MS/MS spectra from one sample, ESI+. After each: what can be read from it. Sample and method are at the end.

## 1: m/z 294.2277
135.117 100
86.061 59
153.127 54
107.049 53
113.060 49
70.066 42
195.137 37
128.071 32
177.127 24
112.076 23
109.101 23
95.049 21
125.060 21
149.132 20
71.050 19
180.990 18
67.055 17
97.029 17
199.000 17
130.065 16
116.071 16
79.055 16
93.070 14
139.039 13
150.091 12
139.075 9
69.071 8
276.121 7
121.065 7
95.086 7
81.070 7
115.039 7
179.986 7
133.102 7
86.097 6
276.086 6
Small ions: 93.070 C7H9+, 86.097 C5H12N+, 86.061 C4H8NO+, 81.070 C6H9+, 79.055 C6H7+, 71.050 C4H7O+, 70.066 C4H8N+, 67.055 C5H7+. Commonly read as 70.066 (proline immonium), though other structures fit. It comes off at 1.9 min.

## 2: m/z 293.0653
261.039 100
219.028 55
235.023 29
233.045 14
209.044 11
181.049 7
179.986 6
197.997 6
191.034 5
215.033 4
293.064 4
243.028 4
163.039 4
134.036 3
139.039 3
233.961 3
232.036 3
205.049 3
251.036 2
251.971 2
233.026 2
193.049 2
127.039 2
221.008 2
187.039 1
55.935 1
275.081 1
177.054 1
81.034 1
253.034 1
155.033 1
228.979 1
No confident match or formula. It comes off at 2.0 min.

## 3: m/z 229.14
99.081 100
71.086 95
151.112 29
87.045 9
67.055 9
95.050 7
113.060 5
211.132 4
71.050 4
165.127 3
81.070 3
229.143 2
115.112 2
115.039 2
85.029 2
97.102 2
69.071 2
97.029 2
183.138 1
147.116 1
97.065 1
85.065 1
Small ions: 71.086 C5H11+. It comes off at 1.9 min.

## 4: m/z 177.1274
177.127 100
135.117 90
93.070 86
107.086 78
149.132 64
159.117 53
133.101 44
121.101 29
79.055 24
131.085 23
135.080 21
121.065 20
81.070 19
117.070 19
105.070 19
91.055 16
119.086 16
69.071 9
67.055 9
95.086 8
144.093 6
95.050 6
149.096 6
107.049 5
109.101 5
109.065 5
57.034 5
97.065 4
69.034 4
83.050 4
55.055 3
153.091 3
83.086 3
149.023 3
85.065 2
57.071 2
Small ions: 121.101 C9H13+, 121.065 C8H9O+, 119.086 C9H11+, 117.070 C9H9+, 109.101 C8H13+, 109.065 C7H9O+, 107.086 C8H11+, 107.049 C7H7O+, 105.070 C8H9+, 95.086 C7H11+, 95.050 C6H7O+, 93.070 C7H9+, 91.055 C7H7+, 81.070 C6H9+, 79.055 C6H7+, 69.071 C5H9+, 67.055 C5H7+. Commonly read as 91.055 (benzyl or tropylium), though other structures fit. It comes off at 1.9 min.

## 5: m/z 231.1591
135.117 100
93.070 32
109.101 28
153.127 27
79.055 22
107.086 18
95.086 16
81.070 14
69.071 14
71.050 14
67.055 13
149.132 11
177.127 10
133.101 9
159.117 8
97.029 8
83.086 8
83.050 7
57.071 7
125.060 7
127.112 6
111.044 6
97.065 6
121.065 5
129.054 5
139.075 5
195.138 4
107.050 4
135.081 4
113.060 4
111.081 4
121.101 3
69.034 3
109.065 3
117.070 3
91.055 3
Small ions: 127.112 C8H15O+, 109.101 C8H13+, 97.065 C6H9O+, 95.086 C7H11+, 83.086 C6H11+, 83.050 C5H7O+, 81.070 C6H9+, 71.050 C4H7O+, 69.071 C5H9+. It comes off at 1.9 min.

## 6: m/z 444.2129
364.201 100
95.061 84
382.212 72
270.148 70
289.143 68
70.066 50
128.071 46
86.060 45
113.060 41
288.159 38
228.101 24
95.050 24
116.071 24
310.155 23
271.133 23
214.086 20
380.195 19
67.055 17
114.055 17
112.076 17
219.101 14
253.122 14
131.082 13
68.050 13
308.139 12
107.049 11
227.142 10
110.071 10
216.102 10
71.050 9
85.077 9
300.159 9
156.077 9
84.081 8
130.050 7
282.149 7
Small ions: 131.082 C5H11N2O2+, 128.071 C6H10NO2+, 116.071 C5H10NO2+, 114.055 C5H8NO2+, 113.060 C6H9O2+, 112.076 C6H10NO+, 107.049 C7H7O+, 95.061 C5H7N2+, 95.050 C6H7O+, 86.060 C4H8NO+, 85.077 C4H9N2+, 84.081 C5H10N+, 71.050 C4H7O+, 70.066 C4H8N+, 68.050 C4H6N+, 67.055 C5H7+. Commonly read as 70.066 (proline immonium), though other structures fit. It comes off at 1.9 min.

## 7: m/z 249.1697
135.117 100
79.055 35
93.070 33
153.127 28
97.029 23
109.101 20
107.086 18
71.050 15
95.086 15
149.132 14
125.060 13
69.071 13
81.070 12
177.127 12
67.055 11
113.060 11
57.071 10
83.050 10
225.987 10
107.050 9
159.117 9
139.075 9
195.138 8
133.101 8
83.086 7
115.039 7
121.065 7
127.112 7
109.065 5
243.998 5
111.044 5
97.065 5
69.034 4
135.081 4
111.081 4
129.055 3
Small ions: 127.112 C8H15O+, 83.086 C6H11+, 81.070 C6H9+, 79.055 C6H7+, 71.050 C4H7O+, 69.071 C5H9+, 67.055 C5H7+. It comes off at 1.9 min.

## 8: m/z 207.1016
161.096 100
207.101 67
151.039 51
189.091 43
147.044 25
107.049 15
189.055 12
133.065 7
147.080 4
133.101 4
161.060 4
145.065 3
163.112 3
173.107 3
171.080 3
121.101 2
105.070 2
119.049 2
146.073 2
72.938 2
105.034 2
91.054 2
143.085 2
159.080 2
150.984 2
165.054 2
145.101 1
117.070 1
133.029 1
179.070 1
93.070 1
Small ions: 107.049 C7H7O+. It comes off at 1.9 min.

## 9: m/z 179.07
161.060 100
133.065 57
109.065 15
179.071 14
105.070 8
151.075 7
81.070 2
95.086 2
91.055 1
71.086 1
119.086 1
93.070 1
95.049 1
Small ions: 109.065 C7H9O+, 105.070 C8H9+. It comes off at 1.9 min.

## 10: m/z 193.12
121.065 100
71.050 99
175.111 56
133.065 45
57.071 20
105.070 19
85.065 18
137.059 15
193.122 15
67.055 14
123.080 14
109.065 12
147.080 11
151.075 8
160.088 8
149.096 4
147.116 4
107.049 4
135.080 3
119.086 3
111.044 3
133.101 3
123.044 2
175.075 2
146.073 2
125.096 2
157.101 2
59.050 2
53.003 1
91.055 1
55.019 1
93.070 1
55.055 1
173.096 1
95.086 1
Small ions: 121.065 C8H9O+, 85.065 C5H9O+, 71.050 C4H7O+, 67.055 C5H7+. It comes off at 2.0 min.

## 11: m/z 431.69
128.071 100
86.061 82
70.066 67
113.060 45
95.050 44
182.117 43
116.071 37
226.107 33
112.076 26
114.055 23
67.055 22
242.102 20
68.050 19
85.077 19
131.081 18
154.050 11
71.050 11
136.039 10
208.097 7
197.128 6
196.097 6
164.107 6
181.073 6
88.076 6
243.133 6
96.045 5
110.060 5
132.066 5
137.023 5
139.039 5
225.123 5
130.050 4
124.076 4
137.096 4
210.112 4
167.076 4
Small ions: 128.071 C6H10NO2+, 116.071 C5H10NO2+, 114.055 C5H8NO2+, 113.060 C6H9O2+, 112.076 C6H10NO+, 110.060 C6H8NO+, 96.045 C5H6NO+, 95.050 C6H7O+, 88.076 C4H10NO+, 86.061 C4H8NO+, 85.077 C4H9N2+, 71.050 C4H7O+, 70.066 C4H8N+, 68.050 C4H6N+, 67.055 C5H7+. Commonly read as 70.066 (proline immonium), though other structures fit. It comes off at 1.9 min.

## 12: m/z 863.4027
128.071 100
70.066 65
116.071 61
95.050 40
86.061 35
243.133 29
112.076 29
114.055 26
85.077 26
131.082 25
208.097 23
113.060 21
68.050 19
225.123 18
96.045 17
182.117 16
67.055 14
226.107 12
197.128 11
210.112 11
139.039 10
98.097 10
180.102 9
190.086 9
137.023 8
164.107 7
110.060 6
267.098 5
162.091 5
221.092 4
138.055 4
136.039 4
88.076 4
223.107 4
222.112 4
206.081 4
Small ions: 131.082 C5H11N2O2+, 128.071 C6H10NO2+, 116.071 C5H10NO2+, 114.055 C5H8NO2+, 113.060 C6H9O2+, 112.076 C6H10NO+, 110.060 C6H8NO+, 98.097 C6H12N+, 96.045 C5H6NO+, 95.050 C6H7O+, 86.061 C4H8NO+, 85.077 C4H9N2+, 70.066 C4H8N+, 68.050 C4H6N+, 67.055 C5H7+. Commonly read as 70.066 (proline immonium), though other structures fit. It comes off at 1.9 min.

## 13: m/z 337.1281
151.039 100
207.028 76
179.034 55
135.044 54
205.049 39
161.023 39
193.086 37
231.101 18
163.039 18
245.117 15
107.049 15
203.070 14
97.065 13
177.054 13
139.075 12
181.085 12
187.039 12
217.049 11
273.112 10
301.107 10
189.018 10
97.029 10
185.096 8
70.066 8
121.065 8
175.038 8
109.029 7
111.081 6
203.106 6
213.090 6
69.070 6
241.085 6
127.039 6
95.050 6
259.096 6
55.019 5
Small ions: 121.065 C8H9O+, 111.081 C7H11O+, 109.029 C6H5O2+, 107.049 C7H7O+, 97.065 C6H9O+, 97.029 C5H5O2+, 95.050 C6H7O+, 70.066 C4H8N+, 69.070 C5H9+. It comes off at 1.9 min.

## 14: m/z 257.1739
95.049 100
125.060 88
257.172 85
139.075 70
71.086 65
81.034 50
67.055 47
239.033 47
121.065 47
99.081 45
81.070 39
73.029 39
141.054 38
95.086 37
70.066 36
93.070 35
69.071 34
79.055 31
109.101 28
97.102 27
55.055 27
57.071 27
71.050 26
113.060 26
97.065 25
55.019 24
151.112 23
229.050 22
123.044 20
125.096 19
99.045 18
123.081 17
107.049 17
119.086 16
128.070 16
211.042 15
Small ions: 125.060 C7H9O2+, 123.081 C8H11O+, 113.060 C6H9O2+, 109.101 C8H13+, 99.081 C6H11O+, 99.045 C5H7O2+, 97.102 C7H13+, 97.065 C6H9O+, 95.086 C7H11+, 95.049 C6H7O+, 93.070 C7H9+, 81.070 C6H9+, 81.034 C5H5O+, 79.055 C6H7+, 73.029 C3H5O2+, 71.086 C5H11+, 71.050 C4H7O+, 70.066 C4H8N+. Commonly read as 70.066 (proline immonium), though other structures fit. It comes off at 2.0 min.

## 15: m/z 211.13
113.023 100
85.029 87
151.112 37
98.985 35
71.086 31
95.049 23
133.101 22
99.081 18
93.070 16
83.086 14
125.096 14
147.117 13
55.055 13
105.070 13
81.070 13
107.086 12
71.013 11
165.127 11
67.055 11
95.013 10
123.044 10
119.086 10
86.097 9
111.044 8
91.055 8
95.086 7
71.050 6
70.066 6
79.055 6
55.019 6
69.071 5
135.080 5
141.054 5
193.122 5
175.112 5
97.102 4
Small ions: 135.080 C9H11O+, 99.081 C6H11O+, 83.086 C6H11+, 71.086 C5H11+, 71.050 C4H7O+, 69.071 C5H9+. It comes off at 2.0 min.

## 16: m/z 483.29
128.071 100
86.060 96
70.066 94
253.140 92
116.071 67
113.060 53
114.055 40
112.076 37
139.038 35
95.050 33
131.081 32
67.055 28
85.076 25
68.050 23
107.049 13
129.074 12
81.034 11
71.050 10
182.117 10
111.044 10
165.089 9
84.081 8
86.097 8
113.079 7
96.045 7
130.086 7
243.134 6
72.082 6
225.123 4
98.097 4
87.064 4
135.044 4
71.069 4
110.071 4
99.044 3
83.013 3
Small ions: 116.071 C5H10NO2+, 114.055 C5H8NO2+, 113.060 C6H9O2+, 112.076 C6H10NO+, 111.044 C6H7O2+, 107.049 C7H7O+, 96.045 C5H6NO+, 95.050 C6H7O+, 86.097 C5H12N+, 86.060 C4H8NO+, 85.076 C4H9N2+, 84.081 C5H10N+, 81.034 C5H5O+, 71.050 C4H7O+, 70.066 C4H8N+, 68.050 C4H6N+, 67.055 C5H7+. Commonly read as 70.066 (proline immonium), though other structures fit. It comes off at 2.0 min.

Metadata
Source: Penicillium sp.
Instrument: Q-Exactive Plus
Preparation in this study: Q-Exactive Plus, data-dependent MS2, positive mode.
Medium: potato dextrose broth, SPE-depleted
Method: Q-Exactive Plus, ddMS2, positive mode
Study: Penicillium sp SPE DepletedMedia
